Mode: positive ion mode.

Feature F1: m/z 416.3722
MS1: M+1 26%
Peak: 111.0434, Intensity: 50 = C6H7O2+; Peak: 129.0544, Intensity: 74 = C6H9O3+; Peak: 147.0648, Intensity: 100 = C6H11O4+; Peak: 375.9453, Intensity: 68
ID: Ion formula probably C24H50NO4+. Class: Fatty Acyls. Elutes at 13 s. Collision energy 27.5.
Candidates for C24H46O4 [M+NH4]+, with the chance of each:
6-octadecoxy-6-oxohexanoic acid, CCCCCCCCCCCCCCCCCCOC(=O)CCCCC(=O)O 0.10
1-O-decyl 6-O-octan-2-yl hexanedioate, CCCCCCCCCCOC(=O)CCCCC(=O)OC(C)CCCCCC 0.03
1-O-decyl 6-O-(6-methylheptyl) hexanedioate, CCCCCCCCCCOC(=O)CCCCC(=O)OCCCCCC(C)C 0.03
other 0.84

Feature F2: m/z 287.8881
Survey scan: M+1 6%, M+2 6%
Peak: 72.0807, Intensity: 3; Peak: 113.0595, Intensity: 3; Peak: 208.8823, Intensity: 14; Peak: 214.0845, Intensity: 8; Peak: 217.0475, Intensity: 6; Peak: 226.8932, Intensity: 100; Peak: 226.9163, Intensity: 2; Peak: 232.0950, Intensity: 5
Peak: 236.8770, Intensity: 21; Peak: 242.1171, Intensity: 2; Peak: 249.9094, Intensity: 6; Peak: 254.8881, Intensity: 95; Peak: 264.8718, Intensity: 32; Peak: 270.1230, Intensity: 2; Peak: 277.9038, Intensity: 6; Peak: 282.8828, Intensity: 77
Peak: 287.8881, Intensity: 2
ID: Reads as inorganic or metal-containing ion. Elutes at 19 s. Collision energy 27.5.

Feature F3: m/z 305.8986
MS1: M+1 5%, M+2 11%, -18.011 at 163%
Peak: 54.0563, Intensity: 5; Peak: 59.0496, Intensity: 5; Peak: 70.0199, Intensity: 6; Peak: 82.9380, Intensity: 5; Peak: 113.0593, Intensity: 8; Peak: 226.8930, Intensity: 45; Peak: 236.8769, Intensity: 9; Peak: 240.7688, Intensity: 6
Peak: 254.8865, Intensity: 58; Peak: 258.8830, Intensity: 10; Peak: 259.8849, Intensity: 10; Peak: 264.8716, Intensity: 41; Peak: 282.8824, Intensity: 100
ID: Reads as inorganic or metal-containing ion. Elutes at 19 s. Collision energy 27.5.

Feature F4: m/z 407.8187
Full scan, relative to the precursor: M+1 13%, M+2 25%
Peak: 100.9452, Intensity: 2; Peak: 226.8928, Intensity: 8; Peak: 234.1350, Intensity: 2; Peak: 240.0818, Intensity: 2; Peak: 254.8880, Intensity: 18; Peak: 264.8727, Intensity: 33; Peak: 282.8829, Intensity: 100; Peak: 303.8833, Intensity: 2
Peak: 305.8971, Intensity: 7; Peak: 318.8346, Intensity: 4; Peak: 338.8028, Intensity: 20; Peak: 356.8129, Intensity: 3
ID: Reads as inorganic or metal-containing ion. Elutes at 19 s. Collision energy 27.5.

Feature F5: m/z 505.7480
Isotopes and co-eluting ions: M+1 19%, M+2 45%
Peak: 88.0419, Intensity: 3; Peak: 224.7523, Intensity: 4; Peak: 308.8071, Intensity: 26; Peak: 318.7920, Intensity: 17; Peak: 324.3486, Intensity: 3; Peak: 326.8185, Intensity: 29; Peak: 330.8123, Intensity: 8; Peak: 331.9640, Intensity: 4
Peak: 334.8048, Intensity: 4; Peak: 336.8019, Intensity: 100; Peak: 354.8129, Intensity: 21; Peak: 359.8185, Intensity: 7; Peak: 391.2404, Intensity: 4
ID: Reads as inorganic or metal-containing ion. Elutes at 19 s. Collision energy 27.5.

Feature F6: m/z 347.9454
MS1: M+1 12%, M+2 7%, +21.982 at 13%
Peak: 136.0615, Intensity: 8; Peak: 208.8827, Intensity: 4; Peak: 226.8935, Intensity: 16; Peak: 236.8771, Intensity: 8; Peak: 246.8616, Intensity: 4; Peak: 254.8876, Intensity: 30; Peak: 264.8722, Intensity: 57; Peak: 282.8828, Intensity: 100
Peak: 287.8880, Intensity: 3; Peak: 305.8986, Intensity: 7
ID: Reads as inorganic or metal-containing ion. Elutes at 19 s. Collision energy 27.5.

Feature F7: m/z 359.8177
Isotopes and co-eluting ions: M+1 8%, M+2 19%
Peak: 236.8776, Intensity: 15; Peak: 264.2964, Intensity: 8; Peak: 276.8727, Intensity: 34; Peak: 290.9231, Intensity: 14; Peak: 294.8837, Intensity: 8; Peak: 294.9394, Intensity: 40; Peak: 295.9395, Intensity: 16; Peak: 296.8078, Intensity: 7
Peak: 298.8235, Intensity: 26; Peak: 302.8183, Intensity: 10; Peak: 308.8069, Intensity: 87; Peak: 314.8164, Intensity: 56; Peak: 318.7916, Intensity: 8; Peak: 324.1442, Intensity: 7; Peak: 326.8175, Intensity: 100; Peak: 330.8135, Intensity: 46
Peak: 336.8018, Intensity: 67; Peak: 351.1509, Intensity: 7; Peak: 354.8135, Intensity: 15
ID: Reads as inorganic or metal-containing ion. Elutes at 20 s. Collision energy 27.5.

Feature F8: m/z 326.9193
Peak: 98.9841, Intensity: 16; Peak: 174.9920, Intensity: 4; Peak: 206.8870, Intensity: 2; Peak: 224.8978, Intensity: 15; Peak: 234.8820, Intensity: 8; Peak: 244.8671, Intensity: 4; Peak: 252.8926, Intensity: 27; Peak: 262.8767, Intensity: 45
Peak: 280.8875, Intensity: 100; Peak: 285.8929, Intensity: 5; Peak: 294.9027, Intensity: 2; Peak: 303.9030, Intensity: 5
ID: Reads as inorganic or metal-containing ion. Elutes at 20 s. Collision energy 27.5.

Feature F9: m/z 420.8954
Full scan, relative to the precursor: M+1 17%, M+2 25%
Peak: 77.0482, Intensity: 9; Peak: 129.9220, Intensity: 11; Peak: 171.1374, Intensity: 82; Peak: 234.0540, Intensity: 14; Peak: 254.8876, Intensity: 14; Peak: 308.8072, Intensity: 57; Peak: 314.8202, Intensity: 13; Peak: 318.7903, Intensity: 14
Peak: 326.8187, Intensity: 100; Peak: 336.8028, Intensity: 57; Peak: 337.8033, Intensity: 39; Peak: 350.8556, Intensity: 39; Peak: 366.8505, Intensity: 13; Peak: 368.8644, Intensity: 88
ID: Reads as inorganic or metal-containing ion. Elutes at 20 s. Collision energy 27.5.

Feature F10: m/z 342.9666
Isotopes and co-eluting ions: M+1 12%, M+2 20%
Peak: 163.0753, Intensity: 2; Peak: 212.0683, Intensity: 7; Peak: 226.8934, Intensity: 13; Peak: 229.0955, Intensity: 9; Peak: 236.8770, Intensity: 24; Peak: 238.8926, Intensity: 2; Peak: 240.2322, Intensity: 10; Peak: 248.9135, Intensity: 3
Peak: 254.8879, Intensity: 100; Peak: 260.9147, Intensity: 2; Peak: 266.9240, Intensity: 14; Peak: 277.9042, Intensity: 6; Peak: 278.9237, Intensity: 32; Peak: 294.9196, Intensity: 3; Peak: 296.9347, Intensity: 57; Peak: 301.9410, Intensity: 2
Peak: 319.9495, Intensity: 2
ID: Reads as inorganic or metal-containing ion. Elutes at 20 s. Collision energy 27.5.

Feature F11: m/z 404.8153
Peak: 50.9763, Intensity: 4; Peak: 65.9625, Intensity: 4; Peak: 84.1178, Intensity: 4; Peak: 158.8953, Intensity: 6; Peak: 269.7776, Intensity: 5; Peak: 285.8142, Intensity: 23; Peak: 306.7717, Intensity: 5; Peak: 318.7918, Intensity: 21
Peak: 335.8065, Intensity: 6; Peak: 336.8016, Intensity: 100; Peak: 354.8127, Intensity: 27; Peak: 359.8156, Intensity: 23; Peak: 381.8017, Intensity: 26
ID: Reads as inorganic or metal-containing ion. Elutes at 21 s. Collision energy 27.5.

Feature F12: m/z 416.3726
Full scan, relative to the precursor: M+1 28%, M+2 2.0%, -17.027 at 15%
Peak: 62.0074, Intensity: 43; Peak: 89.0596, Intensity: 57; Peak: 129.0545, Intensity: 100 = C6H9O3+; Peak: 144.0199, Intensity: 48; Peak: 147.0654, Intensity: 57 = C6H11O4+; Peak: 390.1378, Intensity: 53
ID: Ion formula probably C24H50NO4+. This scan alone may not settle the call. Elutes at 23 s. Collision energy 27.5.

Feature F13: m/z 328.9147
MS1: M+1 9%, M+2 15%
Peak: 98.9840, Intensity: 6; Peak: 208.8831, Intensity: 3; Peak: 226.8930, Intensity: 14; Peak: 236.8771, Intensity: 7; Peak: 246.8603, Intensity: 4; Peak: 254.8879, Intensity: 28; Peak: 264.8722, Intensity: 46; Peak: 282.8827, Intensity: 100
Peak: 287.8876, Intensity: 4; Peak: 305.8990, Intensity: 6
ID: Reads as inorganic or metal-containing ion. Elutes at 27 s. Collision energy 27.5.

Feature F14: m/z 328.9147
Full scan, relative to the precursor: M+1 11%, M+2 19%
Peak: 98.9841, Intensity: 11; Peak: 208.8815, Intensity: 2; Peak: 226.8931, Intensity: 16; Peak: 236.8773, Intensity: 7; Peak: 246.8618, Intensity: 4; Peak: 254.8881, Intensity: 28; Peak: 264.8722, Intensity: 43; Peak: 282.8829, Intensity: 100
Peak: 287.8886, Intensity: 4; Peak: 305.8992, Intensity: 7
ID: Reads as inorganic or metal-containing ion. Elutes at 37 s. Collision energy 27.5.

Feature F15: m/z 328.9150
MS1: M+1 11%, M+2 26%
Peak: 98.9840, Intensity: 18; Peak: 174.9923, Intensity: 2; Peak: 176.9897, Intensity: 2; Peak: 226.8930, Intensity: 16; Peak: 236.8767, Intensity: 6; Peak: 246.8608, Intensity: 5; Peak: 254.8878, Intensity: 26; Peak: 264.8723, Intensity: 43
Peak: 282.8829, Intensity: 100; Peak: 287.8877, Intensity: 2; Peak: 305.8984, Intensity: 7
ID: Reads as inorganic or metal-containing ion. Elutes at 48 s. Collision energy 27.5.

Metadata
MS platform: Thermo Q Exactive Orbitrap
Method: positive mode
Run type: pooled QC
Sample metadata: genotype: CHCHD10 S55L Het; material: Heart; treatment: High Fat Diet; chromatography: Reversed phase; Imtakt Cadenza CD-C18 (150 x 2.1mm, 3um)
Project: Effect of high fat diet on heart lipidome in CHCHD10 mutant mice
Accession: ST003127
